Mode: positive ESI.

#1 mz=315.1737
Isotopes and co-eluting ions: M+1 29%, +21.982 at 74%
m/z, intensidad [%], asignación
117.070, 100, C9H9+
91.054, 25, C7H7+
What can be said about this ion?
Best ion formula, uncertain: C23H23O+. Retention 431 s.

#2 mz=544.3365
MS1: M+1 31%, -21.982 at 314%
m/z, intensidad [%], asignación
485.264, 40, C23H43NaO7P+
379.266, 13, 
356.819, 13, 
355.285, 14, C21H39O4+
339.289, 53, C21H39O3+
218.879, 13, 
192.161, 13, 
146.982, 100, C2H5NaO4P+
95.085, 14, C7H11+
90.876, 16, 
86.096, 29, C5H12N+
81.070, 14, C6H9+
Annotation?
Tentatively the lipid LPC 18:1 (C26H52NO7P, [M+Na]+). Retention 434 s.

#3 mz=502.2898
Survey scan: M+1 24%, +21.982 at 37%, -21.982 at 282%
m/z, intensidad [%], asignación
459.247, 67, C21H41NaO7P+
442.122, 9, 
339.289, 99, C21H39O3+
318.244, 8, 
214.908, 8, 
164.008, 65, C2H8NNaO4P+
146.831, 8, 
144.154, 10, 
120.966, 100, 
97.101, 8, C7H13+
95.085, 12, C7H11+
89.034, 8, 
89.015, 11, 
81.070, 10, C6H9+
Which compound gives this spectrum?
The ion is C23H46NNaO7P+. Likely class: Glycerophospholipids. Retention 434 s.

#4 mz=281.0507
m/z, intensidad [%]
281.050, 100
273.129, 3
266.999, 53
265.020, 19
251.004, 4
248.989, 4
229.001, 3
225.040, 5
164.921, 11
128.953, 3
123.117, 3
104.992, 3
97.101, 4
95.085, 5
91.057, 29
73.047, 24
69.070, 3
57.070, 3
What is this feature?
Reads as siloxane background ion. Retention 431 s.

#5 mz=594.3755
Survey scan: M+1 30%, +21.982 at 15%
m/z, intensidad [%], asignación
184.073, 100, C5H15NO4P+
104.107, 17, C5H14NO+
86.096, 9, C5H12N+
Annotation?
Tentatively the lipid PC 21:1;O (C29H56NO9P, [M+H]+). Retention 428 s.

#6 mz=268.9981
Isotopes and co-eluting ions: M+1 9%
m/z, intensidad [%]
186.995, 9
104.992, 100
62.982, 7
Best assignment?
Likely salt cluster ion: C6H9O6Na4+. Retention 437 s.

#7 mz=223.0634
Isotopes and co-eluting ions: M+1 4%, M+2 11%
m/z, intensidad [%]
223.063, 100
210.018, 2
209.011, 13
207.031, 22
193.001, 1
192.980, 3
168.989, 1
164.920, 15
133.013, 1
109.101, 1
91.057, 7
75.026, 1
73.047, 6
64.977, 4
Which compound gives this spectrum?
Reads as siloxane background ion. Retention 431 s.

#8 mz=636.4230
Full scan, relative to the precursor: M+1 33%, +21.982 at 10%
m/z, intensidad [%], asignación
184.073, 100, C5H15NO4P+
86.096, 8, C5H12N+
Annotation?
Best ion formula, uncertain: C32H63NO9P+. Retention 435 s.

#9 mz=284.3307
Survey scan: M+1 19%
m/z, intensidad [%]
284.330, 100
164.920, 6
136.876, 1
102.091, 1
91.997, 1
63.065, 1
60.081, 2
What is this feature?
Best ion formula, uncertain: C19H42N+. Retention 433 s.

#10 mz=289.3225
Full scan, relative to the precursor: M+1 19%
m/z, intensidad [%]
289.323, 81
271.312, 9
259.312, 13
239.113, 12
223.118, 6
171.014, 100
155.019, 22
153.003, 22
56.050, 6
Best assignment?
Losses from the precursor: CH2O to 259.312. By mass alone: 56.050 C3H6N+. Retention 431 s.

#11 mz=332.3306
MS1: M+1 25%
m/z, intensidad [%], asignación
332.330, 100, C23H42N+ (precursor)
308.215, 6, 
240.268, 28, C16H34N+
240.113, 12, 
239.113, 4, 
224.118, 5, 
214.891, 3, 
172.014, 10, 
171.014, 19, 
154.004, 3, 
153.004, 3, 
110.950, 2, 
91.054, 37, C7H7+
88.059, 2, 
58.065, 13, C3H8N+
52.918, 2, 
Which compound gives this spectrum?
[M]+ of C23H42N; a weak lead is Benzyl-dimethyl-tetradecylammonium, CCCCCCCCCCCCCC[N+](C)(C)Cc1ccccc1 or something close to it. Likely class: Benzene and substituted derivatives. Retention 433 s.
Candidates for C23H42N [M]+, with the chance of each: Benzyl-dimethyl-tetradecylammonium, CCCCCCCCCCCCCC[N+](C)(C)Cc1ccccc1 (0.62) | none of these (0.38)

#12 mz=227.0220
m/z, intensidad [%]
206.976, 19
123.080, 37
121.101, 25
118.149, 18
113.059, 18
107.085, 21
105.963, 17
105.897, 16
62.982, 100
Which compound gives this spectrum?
Unassigned. The spectrum may be mixed. Retention 436 s.

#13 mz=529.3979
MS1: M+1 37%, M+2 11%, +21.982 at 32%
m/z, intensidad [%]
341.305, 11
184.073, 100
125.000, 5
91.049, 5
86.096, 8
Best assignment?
By mass alone: 86.096 C5H12N+. Formula candidates: C32H53N2O4+, score 0.10. Retention 429 s.

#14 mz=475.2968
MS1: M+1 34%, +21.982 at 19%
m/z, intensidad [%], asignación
363.172, 100, C20H28O4P+
307.108, 71, C16H20O4P+
277.166, 11, 
251.047, 60, C12H12O4P+
209.852, 10, 
203.962, 10, 
199.948, 10, 
123.041, 11, 
121.108, 11, 
78.016, 9, 
57.070, 10, C4H9+
Identity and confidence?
Tentatively bis(2,4-ditert-butylphenyl) hydrogen phosphate, CC(C)(C)c1ccc(OP(=O)(O)Oc2ccc(C(C)(C)C)cc2C(C)(C)C)c(C(C)(C)C)c1 (C28H43O4P, [M+H]+). Retention 437 s.
Candidates for C28H43O4P [M+H]+, with the chance of each: bis(2,4-ditert-butylphenyl) hydrogen phosphate, CC(C)(C)c1ccc(OP(=O)(O)Oc2ccc(C(C)(C)C)cc2C(C)(C)C)c(C(C)(C)C)c1 (0.56) | none of these (0.44)

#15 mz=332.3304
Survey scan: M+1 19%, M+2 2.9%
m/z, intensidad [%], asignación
332.331, 100, C23H42N+ (precursor)
308.214, 4, 
240.268, 30, C16H34N+
240.114, 8, 
239.112, 5, 
224.120, 3, 
194.999, 2, 
172.014, 13, 
171.014, 21, 
155.019, 4, 
153.003, 4, 
120.835, 2, 
91.054, 36, C7H7+
58.065, 12, C3H8N+
What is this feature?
[M]+ of C23H42N; a weak lead is Benzyl-dimethyl-tetradecylammonium, CCCCCCCCCCCCCC[N+](C)(C)Cc1ccccc1 or something close to it. Retention 426 s.
Candidates for C23H42N [M]+, with the chance of each: Benzyl-dimethyl-tetradecylammonium, CCCCCCCCCCCCCC[N+](C)(C)Cc1ccccc1 (0.62) | none of these (0.38)

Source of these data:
Organism or sample type: Homo sapiens
MS platform: Thermo Q Exactive Orbitrap
Time: 24 hours
Genotype: wild type
Material: lung cancer cells
Strain: A549
Treatment: 13C3 serine tracer
Method: reversed phase C18, positive mode
Project: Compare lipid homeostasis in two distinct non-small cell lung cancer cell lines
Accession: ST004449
